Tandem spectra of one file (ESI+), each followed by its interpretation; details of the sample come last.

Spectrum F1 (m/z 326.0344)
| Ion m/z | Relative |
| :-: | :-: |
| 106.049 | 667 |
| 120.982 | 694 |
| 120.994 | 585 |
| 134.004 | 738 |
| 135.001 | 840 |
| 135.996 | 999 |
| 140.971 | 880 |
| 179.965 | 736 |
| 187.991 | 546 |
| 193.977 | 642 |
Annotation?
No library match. Formula candidates: C13H13ClN3O3S+ (96% of fragment height). Low-mass fragments fit 106.049 C3H8NO3+. Observed at 0.9 min.

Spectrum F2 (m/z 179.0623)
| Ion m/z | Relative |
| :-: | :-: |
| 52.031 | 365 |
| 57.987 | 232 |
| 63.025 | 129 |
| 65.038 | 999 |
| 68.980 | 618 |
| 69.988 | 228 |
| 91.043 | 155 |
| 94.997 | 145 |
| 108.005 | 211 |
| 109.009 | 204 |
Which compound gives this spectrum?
[M+H]+ of C9H10N2S; best candidate, uncertain: N,N-dimethyl-1,3-benzothiazol-2-amine, CN(C)c1nc2ccccc2s1. Observed at 1.3 min.
Ranked candidates for C9H10N2S [M+H]+: N,N-dimethyl-1,3-benzothiazol-2-amine, CN(C)c1nc2ccccc2s1 (0.59); other (0.41)
Annotated peaks: 63.025 = C2H7S+ (C7H4N2 lost); 65.038 = C5H5+ (C4H6N2S lost); 68.980 = C3HS+ (C6H10N2 lost); 109.009 = C6H5S+ (C3H6N2 lost)

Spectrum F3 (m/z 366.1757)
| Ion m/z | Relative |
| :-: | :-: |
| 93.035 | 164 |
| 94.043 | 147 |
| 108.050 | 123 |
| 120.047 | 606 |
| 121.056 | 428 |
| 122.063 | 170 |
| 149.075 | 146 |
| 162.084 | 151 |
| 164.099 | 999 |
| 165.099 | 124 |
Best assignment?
Ion formula probably C16H24N5O5+. This scan alone may not settle the call. Some main peaks are unassigned, so the spectrum may be mixed. Observed at 1.3 min.

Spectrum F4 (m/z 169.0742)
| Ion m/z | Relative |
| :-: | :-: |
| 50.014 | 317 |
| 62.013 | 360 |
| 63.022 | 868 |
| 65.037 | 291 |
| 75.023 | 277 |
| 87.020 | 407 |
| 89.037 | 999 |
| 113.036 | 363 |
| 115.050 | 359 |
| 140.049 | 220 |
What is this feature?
Ion C11H9N2+, likely [M+H]+ of C11H8N2; structure open. This scan alone may not settle the call. Observed at 1.1 min.
Ranked candidates for C11H8N2 [M+H]+: Norharman, c1ccc2c(c1)[nH]c1cnccc12 (0.48); C1=Cc2c[nH]c3cccc(c23)C=N1 (0.04); other (0.48)
Annotated peaks: 63.022 = C5H3+ (C6H6N2 lost); 65.037 = C5H5+ (C6H4N2 lost); 89.037 = C7H5+ (C4H4N2 lost); 140.049 = C10H6N+ (CH3N lost)

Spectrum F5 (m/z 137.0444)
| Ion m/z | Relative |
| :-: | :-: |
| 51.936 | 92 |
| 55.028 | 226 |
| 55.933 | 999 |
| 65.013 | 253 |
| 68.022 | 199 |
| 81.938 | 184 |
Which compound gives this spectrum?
Ion formula probably C5H5N4O+. Some main peaks are unassigned, so the spectrum may be mixed. Observed at 1.1 min.

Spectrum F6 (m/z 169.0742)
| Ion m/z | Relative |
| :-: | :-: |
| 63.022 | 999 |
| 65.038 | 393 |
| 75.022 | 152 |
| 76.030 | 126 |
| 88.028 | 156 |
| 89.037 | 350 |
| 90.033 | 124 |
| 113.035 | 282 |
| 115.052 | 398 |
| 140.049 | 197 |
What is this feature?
[M+H]+ of C11H8N2; best candidate, uncertain: Norharman, c1ccc2c(c1)[nH]c1cnccc12. Observed at 1.1 min.
Ranked candidates for C11H8N2 [M+H]+: Norharman, c1ccc2c(c1)[nH]c1cnccc12 (0.52); C1=Cc2c[nH]c3cccc(c23)C=N1 (0.04); other (0.44)
Annotated peaks: 63.022 = C5H3+ (C6H6N2 lost); 65.038 = C5H5+ (C6H4N2 lost); 90.033 = C6H4N+ (C5H5N lost); 115.052 = C9H7+ (C2H2N2 lost); 140.049 = C10H6N+ (CH3N lost)

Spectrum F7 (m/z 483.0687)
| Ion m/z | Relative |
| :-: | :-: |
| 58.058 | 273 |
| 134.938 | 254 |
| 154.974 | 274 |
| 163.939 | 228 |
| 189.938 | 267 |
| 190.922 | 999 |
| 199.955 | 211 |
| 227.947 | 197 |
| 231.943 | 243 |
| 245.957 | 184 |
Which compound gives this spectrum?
Reads as inorganic or metal-containing ion. Observed at 1.3 min.

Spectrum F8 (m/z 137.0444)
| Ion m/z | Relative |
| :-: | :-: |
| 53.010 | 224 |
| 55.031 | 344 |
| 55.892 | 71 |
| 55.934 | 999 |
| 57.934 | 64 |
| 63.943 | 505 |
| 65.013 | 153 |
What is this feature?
Ion C5H5N4O+, likely [M+H]+ of C5H4N4O; structure open. Some main peaks are unassigned, so the spectrum may be mixed. Observed at 1.1 min.

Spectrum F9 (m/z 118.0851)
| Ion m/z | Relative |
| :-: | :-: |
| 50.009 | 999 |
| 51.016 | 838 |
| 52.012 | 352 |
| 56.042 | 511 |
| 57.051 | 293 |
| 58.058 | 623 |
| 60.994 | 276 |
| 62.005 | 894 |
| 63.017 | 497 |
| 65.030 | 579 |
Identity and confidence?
Composition C5H12NO2+; not identified further. This scan alone may not settle the call. Some main peaks are unassigned, so the spectrum may be mixed. Observed at 1.3 min.

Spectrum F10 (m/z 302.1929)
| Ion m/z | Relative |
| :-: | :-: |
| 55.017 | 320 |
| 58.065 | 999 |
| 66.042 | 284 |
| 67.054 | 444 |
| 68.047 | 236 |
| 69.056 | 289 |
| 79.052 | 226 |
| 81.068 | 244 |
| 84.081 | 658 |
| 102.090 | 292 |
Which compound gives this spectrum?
Ion C15H28NO5+, likely [M+H]+ of C15H27NO5; structure open. Observed at 0.7 min.
Ranked candidates for C15H27NO5 [M+H]+: CC1(C)CC(OC(=O)CCC(=O)O)CC(C)(C)N1CCO (0.11); CC1(C)CC(O)CC(C)(C)N1CCOC(=O)CCC(=O)O (0.04); other (0.85)
Annotated peaks: 55.017 = C3H3O+; 58.065 = C3H8N+; 67.054 = C5H7+; 81.068 = C6H9+; 84.081 = C5H10N+; 102.090 = C5H12NO+

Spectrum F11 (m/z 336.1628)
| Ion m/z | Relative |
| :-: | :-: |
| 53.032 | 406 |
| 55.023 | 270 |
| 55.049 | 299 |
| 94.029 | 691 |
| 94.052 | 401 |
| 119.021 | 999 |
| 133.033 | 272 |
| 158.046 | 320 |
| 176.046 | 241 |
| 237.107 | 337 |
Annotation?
Ion formula probably C15H22N5O4+. This scan alone may not settle the call. Observed at 1.2 min.
Annotated peaks: 94.029 = C5H4NO+; 176.046 = C8H6N3O2+ (C7H16N2O2 lost)

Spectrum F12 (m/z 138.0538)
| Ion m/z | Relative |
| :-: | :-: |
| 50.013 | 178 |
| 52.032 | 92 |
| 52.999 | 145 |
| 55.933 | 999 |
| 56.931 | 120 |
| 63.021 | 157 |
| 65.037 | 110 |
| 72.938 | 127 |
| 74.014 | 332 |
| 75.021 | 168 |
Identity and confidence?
Ion formula probably C7H8NO2+. Some main peaks are unassigned, so the spectrum may be mixed. Observed at 1.0 min.

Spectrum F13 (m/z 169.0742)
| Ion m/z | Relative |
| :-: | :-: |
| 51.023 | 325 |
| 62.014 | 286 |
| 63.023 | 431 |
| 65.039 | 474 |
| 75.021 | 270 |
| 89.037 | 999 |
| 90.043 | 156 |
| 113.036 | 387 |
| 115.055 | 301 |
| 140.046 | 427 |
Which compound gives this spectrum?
Composition C11H9N2+; not identified further. Some main peaks are unassigned, so the spectrum may be mixed. Observed at 1.1 min.

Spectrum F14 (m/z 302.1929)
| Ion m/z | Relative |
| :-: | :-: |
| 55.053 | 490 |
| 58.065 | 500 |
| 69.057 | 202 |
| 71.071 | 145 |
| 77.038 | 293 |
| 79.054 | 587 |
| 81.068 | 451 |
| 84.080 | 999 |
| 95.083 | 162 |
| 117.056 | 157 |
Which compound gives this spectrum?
Ion C15H28NO5+, likely [M+H]+ of C15H27NO5; structure open. Observed at 0.7 min.
Ranked candidates for C15H27NO5 [M+H]+: CC1(C)CC(OC(=O)CCC(=O)O)CC(C)(C)N1CCO (0.11); CC1(C)CC(O)CC(C)(C)N1CCOC(=O)CCC(=O)O (0.04); other (0.85)
Annotated peaks: 55.053 = C4H7+; 58.065 = C3H8N+; 77.038 = C6H5+; 79.054 = C6H7+; 81.068 = C6H9+; 84.080 = C5H10N+; 117.056 = C5H9O3+ (C10H19NO2 lost)

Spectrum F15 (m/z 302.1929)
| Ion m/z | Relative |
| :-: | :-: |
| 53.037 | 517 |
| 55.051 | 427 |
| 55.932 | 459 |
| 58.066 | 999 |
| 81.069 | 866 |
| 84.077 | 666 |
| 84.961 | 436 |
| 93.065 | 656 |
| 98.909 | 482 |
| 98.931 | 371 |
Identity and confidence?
Ion formula probably C15H28NO5+. This scan alone may not settle the call. Observed at 0.8 min.

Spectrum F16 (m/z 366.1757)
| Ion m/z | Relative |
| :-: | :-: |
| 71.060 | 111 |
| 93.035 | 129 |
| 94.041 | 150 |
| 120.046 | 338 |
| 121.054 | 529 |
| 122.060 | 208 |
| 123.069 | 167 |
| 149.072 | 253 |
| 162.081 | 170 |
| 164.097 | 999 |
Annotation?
Ion formula probably C16H24N5O5+. This scan alone may not settle the call. Some main peaks are unassigned, so the spectrum may be mixed. Observed at 1.3 min.

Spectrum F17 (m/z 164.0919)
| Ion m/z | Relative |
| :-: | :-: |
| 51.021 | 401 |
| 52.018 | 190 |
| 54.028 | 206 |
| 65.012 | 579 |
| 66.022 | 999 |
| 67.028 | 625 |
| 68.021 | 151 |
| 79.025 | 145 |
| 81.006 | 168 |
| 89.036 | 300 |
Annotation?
Ion C7H10N5+, likely [M+H]+ of C7H9N5; structure open. This scan alone may not settle the call. Observed at 1.3 min.
Ranked candidates for C7H9N5 [M+H]+: 6-dimethylaminopurine, CN(C)c1ncnc2nc[nH]c12 (0.24); N,N-dimethylpurin-4-amine, CN(C)C12N=CN=CC1=NC=N2 (0.06); other (0.70)
Annotated peaks: 52.018 = C3H2N+ (C4H8N4 lost); 65.012 = C3HN2+ (C4H9N3 lost); 67.028 = C3H3N2+ (C4H7N3 lost)

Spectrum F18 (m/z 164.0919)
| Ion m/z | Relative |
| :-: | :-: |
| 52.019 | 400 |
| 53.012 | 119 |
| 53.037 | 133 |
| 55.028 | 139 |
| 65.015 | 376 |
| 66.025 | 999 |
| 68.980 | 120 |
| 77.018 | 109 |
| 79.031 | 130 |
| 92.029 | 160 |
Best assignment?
Composition C7H10N5+; not identified further. This scan alone may not settle the call. Some main peaks are unassigned, so the spectrum may be mixed. Observed at 1.3 min.

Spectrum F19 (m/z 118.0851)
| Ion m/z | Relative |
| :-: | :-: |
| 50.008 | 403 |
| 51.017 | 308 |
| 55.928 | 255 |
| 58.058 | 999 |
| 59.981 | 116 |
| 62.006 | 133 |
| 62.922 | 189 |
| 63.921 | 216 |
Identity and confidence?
Ion formula probably C5H12NO2+. Some main peaks are unassigned, so the spectrum may be mixed. Observed at 1.2 min.

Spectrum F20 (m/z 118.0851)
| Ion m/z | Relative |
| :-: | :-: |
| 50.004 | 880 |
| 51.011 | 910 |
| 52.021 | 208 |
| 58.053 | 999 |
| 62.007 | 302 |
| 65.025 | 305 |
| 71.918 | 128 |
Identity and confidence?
Ion formula probably C5H12NO2+. Observed at 1.3 min.

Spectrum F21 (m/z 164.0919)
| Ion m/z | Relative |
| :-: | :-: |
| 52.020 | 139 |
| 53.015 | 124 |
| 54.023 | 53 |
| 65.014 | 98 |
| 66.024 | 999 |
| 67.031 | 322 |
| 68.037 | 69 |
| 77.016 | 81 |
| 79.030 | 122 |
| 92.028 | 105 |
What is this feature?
Composition C7H10N5+; not identified further. This scan alone may not settle the call. Some main peaks are unassigned, so the spectrum may be mixed. Observed at 1.3 min.

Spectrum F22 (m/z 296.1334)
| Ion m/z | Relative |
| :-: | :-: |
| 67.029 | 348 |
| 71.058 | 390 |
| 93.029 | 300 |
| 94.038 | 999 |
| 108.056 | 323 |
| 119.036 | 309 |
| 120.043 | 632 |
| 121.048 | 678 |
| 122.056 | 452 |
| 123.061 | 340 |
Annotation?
Likely N6,N6-Dimethyladenosine, CN(C)c1ncnc2c1ncn2C1OC(CO)C(O)C1O (C12H17N5O4, [M+H]+). Observed at 0.8 min.
Ranked candidates for C12H17N5O4 [M+H]+: N6,N6-Dimethyladenosine, CN(C)c1ncnc2c1ncn2C1OC(CO)C(O)C1O (0.73); other (0.27)
Annotated peaks: 67.029 = C3H3N2+; 94.038 = C4H4N3+; 108.056 = C5H6N3+ (C7H12N2O4 lost); 119.036 = C5H3N4+ (C7H15NO4 lost); 121.048 = C4H9O4+ (C8H9N5 lost)

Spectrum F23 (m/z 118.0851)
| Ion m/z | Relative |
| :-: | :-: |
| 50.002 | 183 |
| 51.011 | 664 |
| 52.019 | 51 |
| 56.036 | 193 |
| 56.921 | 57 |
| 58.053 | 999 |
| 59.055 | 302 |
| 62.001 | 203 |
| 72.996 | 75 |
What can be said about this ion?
Composition C5H12NO2+; not identified further. This scan alone may not settle the call. Some main peaks are unassigned, so the spectrum may be mixed. Observed at 1.1 min.

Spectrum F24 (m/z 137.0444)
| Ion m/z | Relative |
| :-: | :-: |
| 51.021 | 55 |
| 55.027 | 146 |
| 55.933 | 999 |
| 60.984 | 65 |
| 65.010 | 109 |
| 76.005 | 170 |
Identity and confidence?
Ion formula probably C5H5N4O+. Some main peaks are unassigned, so the spectrum may be mixed. Observed at 1.1 min.

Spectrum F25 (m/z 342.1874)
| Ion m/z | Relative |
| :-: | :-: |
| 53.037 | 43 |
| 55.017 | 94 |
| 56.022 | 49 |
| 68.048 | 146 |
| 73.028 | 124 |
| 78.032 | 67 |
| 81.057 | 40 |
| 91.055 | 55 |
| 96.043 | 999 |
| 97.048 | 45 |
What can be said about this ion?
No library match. Formula: undetermined. Low-mass fragments fit 91.055 C7H7+, 73.028 C3H5O2+, 55.017 C3H3O+. Observed at 1.1 min.

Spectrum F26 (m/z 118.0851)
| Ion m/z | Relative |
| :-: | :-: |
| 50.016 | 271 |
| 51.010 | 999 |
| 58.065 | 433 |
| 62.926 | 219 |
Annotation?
Composition C5H12NO2+; not identified further. This scan alone may not settle the call. Observed at 1.1 min.

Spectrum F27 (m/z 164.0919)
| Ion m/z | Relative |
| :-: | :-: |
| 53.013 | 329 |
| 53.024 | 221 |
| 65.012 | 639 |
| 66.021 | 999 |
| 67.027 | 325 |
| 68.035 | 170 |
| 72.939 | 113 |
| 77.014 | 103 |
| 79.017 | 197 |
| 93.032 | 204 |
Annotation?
Likely 6-dimethylaminopurine, CN(C)c1ncnc2nc[nH]c12 (C7H9N5, [M+H]+). Observed at 0.8 min.
Ranked candidates for C7H9N5 [M+H]+: 6-dimethylaminopurine, CN(C)c1ncnc2nc[nH]c12 (0.84); other (0.16)
Annotated peaks: 53.013 = C2HN2+ (C5H9N3 lost); 65.012 = C3HN2+ (C4H9N3 lost); 77.014 = C4HN2+ (C3H9N3 lost)

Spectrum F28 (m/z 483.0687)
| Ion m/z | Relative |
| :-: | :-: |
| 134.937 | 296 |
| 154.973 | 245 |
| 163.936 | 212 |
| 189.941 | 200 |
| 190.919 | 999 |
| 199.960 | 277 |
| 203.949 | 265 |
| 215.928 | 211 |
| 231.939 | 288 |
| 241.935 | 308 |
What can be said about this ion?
Reads as inorganic or metal-containing ion. Observed at 1.3 min.

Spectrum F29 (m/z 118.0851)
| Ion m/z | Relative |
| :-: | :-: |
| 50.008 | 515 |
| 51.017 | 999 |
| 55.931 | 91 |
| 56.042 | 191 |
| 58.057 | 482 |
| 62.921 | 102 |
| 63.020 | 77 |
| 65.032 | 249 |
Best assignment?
Composition C5H12NO2+; not identified further. This scan alone may not settle the call. Some main peaks are unassigned, so the spectrum may be mixed. Observed at 1.2 min.

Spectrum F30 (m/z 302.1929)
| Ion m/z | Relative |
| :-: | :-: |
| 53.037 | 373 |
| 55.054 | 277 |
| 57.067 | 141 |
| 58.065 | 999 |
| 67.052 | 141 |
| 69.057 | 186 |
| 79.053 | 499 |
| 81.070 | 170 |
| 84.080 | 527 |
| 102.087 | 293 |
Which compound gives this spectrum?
Ion C15H28NO5+, likely [M+H]+ of C15H27NO5; structure open. Observed at 0.8 min.
Ranked candidates for C15H27NO5 [M+H]+: CC1(C)CC(OC(=O)CCC(=O)O)CC(C)(C)N1CCO (0.11); CC1(C)CC(O)CC(C)(C)N1CCOC(=O)CCC(=O)O (0.04); other (0.85)
Annotated peaks: 53.037 = C4H5+; 55.054 = C4H7+; 58.065 = C3H8N+; 79.053 = C6H7+; 81.070 = C6H9+; 84.080 = C5H10N+

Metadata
Sample origin: Antarctic bacteria
Mass spectrometer: Agilent QTOF
Study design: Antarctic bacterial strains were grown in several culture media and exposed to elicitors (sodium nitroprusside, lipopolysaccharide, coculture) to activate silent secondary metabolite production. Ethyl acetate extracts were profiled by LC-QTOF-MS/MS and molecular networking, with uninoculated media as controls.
Treatment: lipopolysaccharide (LPS)
Medium: ISP4
Title: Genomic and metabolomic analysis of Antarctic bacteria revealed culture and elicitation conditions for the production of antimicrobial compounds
Tags: Metabolome, Antarctic, Bacteria
